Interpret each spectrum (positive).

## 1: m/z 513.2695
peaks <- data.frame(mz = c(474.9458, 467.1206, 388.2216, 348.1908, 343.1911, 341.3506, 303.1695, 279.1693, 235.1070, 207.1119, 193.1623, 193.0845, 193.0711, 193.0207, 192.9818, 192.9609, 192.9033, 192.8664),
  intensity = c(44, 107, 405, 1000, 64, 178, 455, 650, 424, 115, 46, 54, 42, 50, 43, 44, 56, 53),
  annotation = c(NA, NA, "C21H30N3O4+", "C18H26N3O4+", NA, NA, "C17H23N2O3+", "C15H23N2O3+", "C12H15N2O3+", "C11H15N2O2+", NA, NA, NA, NA, NA, NA, NA, NA))
Annotation: Tentative composition C27H37N4O6+. This scan alone may not settle the call. Retention time: 6.3 min.

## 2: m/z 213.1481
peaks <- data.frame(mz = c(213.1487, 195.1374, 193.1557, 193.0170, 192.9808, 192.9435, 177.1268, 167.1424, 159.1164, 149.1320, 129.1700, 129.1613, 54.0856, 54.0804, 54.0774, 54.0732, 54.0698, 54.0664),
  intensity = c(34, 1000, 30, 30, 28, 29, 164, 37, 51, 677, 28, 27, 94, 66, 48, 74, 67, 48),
  annotation = c("C12H21O3+ (precursor)", "C12H19O2+", NA, NA, NA, NA, "C12H17O+", NA, "C12H15+", "C11H17+", NA, NA, NA, NA, NA, NA, NA, NA))
Annotation: Ion C12H21O3+, likely [M+H]+ of C12H20O3; structure open. This scan alone may not settle the call. Retention time: 6.4 min.

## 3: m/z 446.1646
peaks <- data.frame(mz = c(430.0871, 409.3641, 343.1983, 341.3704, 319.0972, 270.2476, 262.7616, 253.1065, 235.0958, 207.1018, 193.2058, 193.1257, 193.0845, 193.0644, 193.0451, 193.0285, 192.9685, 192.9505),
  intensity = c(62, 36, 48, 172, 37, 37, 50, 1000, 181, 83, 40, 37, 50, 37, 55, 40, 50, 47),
  annotation = c(NA, NA, NA, NA, NA, NA, NA, "C13H17O5+", "C13H15O4+", "C12H15O3+", NA, NA, "C11H13O3+", NA, NA, NA, NA, NA))
Annotation: Ion C19H28NO11+, likely [M+NH4]+ of C19H24O11; structure open. Class: Organooxygen compounds. Retention time: 6.6 min.

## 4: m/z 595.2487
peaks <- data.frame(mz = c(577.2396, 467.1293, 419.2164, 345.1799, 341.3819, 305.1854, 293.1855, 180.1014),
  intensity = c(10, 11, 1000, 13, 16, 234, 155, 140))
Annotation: Ranked ion formulas (unconfirmed): C28H39N2O12+, score 0.67. If C28H39N2O12+: fragment formulas: 419.2164 C22H31N2O6+, 305.1854 C17H25N2O3+, 293.1855 C16H25N2O3+, 180.1014 C10H14NO2+. Precursor loses C6H8O6 to 419.2164. Retention time: 6.7 min.

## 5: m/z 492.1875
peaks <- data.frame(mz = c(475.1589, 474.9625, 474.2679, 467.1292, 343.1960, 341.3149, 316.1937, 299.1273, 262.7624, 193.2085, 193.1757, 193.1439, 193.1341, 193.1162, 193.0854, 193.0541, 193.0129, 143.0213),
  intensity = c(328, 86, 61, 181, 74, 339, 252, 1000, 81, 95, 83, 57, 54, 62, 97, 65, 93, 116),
  annotation = c("C25H23N4O6+", NA, NA, NA, NA, NA, "C22H24N2+•", NA, NA, NA, NA, NA, NA, NA, "C11H13O3+", NA, "C9H5O5+", "C5H5NO4+•"))
Annotation: Tentative composition C25H26N5O6+. Retention time: 6.8 min.

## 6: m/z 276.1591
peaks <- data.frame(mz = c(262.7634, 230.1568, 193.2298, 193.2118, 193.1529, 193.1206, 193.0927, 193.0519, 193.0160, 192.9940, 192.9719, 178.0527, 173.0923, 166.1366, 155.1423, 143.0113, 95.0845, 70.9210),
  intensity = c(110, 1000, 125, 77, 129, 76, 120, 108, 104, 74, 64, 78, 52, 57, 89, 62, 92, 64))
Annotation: Tentative composition C16H22NO3+. Retention time: 6.8 min.

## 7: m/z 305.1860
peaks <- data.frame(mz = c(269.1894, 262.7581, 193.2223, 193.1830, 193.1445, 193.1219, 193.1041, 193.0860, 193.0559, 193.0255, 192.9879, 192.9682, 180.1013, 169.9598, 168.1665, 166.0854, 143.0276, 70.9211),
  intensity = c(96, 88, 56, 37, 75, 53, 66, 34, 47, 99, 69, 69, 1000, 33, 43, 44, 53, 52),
  annotation = c(NA, NA, NA, NA, NA, "C12H17O2+", NA, NA, NA, NA, NA, NA, "C10H14NO2+", NA, NA, "C9H12NO2+", NA, NA))
Annotation: Tentative composition C17H25N2O3+. Retention time: 6.9 min.

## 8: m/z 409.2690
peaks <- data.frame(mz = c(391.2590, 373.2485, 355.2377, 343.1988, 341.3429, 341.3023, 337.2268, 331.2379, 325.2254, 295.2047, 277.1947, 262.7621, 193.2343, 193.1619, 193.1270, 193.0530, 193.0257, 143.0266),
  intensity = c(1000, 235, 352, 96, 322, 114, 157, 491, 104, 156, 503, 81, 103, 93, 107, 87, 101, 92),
  annotation = c("C22H35N2O4+", "C22H33N2O3+", "C22H31N2O2+", NA, NA, NA, "C22H29N2O+", "C20H31N2O2+", NA, "C21H27O+", "C21H25+", NA, NA, NA, NA, NA, NA, NA))
Annotation: Tentative composition C22H37N2O5+. Retention time: 6.9 min.

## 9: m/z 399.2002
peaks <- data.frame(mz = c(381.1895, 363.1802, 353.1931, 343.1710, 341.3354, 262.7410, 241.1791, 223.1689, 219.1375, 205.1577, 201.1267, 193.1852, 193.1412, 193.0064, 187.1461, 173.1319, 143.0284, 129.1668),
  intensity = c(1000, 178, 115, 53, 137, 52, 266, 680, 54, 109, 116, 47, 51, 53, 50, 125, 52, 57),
  annotation = c("C20H29O7+", "C20H27O6+", NA, NA, NA, NA, "C14H25O3+", "C14H23O2+", "C14H19O2+", "C14H21O+", "C14H17O+", NA, NA, NA, NA, "C13H17+", NA, NA))
Annotation: Ion C20H31O8+, likely [M+H]+ of C20H30O8; structure open. Retention time: 7.2 min.

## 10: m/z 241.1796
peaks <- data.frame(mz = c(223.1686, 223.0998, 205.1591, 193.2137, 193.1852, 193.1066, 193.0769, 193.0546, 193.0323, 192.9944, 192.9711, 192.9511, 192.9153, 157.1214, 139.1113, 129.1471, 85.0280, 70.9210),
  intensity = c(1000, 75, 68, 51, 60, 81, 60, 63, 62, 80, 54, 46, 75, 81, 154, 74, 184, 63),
  annotation = c("C14H23O2+", NA, "C14H21O+", NA, NA, NA, NA, NA, NA, NA, NA, NA, NA, "C9H17O2+", "C9H15O+", NA, "C4H5O2+", NA))
Annotation: Ion C14H25O3+, likely [M+H]+ of C14H24O3; structure open. Retention time: 7.3 min.

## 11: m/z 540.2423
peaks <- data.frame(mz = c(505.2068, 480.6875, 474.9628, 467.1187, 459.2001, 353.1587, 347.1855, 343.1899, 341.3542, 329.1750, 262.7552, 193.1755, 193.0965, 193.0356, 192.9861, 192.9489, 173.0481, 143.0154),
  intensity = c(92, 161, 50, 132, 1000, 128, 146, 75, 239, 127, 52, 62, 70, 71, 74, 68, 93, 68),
  annotation = c("C26H33O10+", NA, NA, NA, "C25H31O8+", "C18H25O7+", "C20H27O5+", "C21H27O4+", NA, "C20H25O4+", NA, NA, NA, NA, NA, NA, NA, NA))
Annotation: Tentative composition C26H38NO11+. This scan alone may not settle the call. Retention time: 7.8 min.

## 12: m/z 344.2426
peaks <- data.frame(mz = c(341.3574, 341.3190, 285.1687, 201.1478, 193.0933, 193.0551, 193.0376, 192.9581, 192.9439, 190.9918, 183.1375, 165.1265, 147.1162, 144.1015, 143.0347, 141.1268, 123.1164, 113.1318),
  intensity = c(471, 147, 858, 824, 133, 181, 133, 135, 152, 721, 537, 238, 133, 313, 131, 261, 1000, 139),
  annotation = c(NA, NA, "C15H25O5+", "C11H21O3+", NA, NA, NA, NA, NA, NA, "C11H19O2+", "C11H17O+", "C11H15+", "C7H14NO2+", NA, "C9H17O+", "C9H15+", "C8H17+"))
Annotation: Tentatively the lipid CAR 11:1;O (C18H33NO5, [M+H]+). Retention time: 7.9 min.

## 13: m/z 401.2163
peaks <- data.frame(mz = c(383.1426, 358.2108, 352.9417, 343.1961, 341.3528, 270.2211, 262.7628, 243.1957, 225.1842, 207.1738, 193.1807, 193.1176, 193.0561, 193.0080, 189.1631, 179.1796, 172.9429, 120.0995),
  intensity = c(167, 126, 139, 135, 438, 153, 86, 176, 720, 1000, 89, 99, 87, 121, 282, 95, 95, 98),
  annotation = c(NA, NA, NA, NA, NA, NA, NA, "C14H27O3+", "C14H25O2+", "C14H23O+", NA, NA, NA, NA, "C14H21+", "C13H23+", NA, NA))
Annotation: Ion C20H33O8+, likely [M+H]+ of C20H32O8; structure open. Retention time: 8.1 min.

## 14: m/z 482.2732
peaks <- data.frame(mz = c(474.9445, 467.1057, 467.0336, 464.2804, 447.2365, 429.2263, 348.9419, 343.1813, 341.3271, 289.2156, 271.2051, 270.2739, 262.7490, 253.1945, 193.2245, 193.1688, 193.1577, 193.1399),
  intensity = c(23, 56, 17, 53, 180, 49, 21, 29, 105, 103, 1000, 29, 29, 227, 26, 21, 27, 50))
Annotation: Ranked ion formulas (unconfirmed): C25H40NO8+, score 0.11. Precursor loses H2O + NH3 to 447.2365. Retention time: 8.4 min.

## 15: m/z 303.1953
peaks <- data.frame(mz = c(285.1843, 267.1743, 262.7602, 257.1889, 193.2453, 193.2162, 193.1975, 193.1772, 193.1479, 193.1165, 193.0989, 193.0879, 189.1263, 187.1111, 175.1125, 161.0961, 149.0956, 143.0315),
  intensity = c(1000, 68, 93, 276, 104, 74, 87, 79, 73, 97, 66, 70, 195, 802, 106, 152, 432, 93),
  annotation = c("C19H25O2+", "C19H23O+", NA, "C18H25O+", NA, NA, NA, NA, NA, NA, NA, NA, "C13H17O+", "C13H15O+", NA, "C11H13O+", "C10H13O+", NA))
Annotation: Ion C19H27O3+, likely [M+H]+ of C19H26O3; structure open. Retention time: 8.5 min.
Chance of each structure for C19H26O3 [M+H]+: 9alpha-hydroxy-androst-4-ene-3,17-dione, CC12CCC3(O)C(CCC4=CC(=O)CCC43C)C1CCC2=O 14% | formestane, CC12CCC3C(CCC4=C(O)C(=O)CCC43C)C1CCC2=O 7% | something else 79%

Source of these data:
Organism or sample type: Homo sapiens
Mass spectrometer: LTQ Orbitrap
Sample: method: positive ionization, DDA, LTQ Orbitrap; material: urine; time: 24 h; treatment: bilberry (Vaccinium myrtillus) supplement
Title: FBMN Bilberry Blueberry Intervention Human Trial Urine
